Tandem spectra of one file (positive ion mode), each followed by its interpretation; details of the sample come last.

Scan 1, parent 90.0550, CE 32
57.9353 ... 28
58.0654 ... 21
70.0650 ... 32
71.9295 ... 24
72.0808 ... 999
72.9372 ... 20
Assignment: Tentative composition C3H8NO2+. Some main peaks are unassigned, so the spectrum may be mixed. The spectrum may be mixed. It comes off at 10.3 min.

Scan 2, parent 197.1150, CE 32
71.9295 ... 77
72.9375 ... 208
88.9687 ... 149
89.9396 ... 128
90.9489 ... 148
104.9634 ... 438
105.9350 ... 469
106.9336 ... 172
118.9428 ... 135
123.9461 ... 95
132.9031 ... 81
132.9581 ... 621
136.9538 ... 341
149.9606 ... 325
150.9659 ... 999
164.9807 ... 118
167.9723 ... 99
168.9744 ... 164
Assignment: Reads as inorganic or metal-containing ion. Estimated probability 0.80. The spectrum may be mixed. It comes off at 10.3 min.

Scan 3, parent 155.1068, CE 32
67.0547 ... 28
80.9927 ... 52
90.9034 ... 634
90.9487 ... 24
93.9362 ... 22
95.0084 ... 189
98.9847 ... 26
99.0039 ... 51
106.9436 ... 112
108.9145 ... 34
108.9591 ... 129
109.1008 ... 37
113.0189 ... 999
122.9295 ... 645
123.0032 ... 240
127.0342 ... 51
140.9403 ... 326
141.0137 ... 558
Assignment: Ion formula C9H15O2+; adduct and structure open. Possibly formed in the source. Some main peaks are unassigned, so the spectrum may be mixed. The spectrum may be mixed. It comes off at 10.3 min.

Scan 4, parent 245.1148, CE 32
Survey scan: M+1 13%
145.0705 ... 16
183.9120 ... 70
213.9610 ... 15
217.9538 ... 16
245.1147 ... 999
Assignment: Reads as inorganic or metal-containing ion. This scan alone may not settle the call. Estimated probability 0.78. It comes off at 10.4 min.

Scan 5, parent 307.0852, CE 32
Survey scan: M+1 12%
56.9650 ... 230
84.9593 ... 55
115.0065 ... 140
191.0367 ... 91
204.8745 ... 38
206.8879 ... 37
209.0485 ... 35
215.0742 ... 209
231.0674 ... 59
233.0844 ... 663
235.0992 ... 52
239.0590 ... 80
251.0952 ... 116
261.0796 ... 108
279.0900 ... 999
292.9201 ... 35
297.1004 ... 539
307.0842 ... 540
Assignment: Reads as calcium adduct ion (CaC14H19O5+). Estimated probability 0.59. It comes off at 10.4 min.

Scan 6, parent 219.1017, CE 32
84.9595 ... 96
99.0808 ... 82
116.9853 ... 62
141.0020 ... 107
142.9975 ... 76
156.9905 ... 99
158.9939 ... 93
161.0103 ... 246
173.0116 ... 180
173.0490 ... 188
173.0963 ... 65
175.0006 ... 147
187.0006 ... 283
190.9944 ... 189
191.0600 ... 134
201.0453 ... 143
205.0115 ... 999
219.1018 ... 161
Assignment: Tentative composition C13H15O3+. This scan alone may not settle the call. Some main peaks are unassigned, so the spectrum may be mixed. The spectrum may be mixed. It comes off at 10.4 min.

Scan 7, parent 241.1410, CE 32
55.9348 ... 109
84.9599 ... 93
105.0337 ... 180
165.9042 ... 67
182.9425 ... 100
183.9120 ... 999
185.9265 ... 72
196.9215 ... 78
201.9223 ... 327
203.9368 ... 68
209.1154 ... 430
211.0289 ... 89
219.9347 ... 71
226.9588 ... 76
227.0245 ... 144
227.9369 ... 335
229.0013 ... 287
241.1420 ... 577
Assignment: Tentative composition C17H19O+. The selected precursor is its M+2 isotope peak. The spectrum may be mixed. It comes off at 10.4 min.

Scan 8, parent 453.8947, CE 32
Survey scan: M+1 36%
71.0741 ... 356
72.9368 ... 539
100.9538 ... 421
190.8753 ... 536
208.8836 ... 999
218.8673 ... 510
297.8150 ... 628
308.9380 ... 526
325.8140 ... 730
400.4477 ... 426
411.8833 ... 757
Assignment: Reads as inorganic or metal-containing ion. Estimated probability 0.80. It comes off at 10.4 min.

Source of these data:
Organism: Homo sapiens
Instrument: Thermo Q Exactive HF-X Orbitrap
Study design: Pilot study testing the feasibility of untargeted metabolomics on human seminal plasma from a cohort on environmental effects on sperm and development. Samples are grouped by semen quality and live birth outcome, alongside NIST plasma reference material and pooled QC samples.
This injection: run type: standard; material: NIST SRM 1950 blood plasma; chromatography: Reversed phase; Acquity UPLC HSS T3 C18 (100 x 2.1mm, 1.8um)
Title: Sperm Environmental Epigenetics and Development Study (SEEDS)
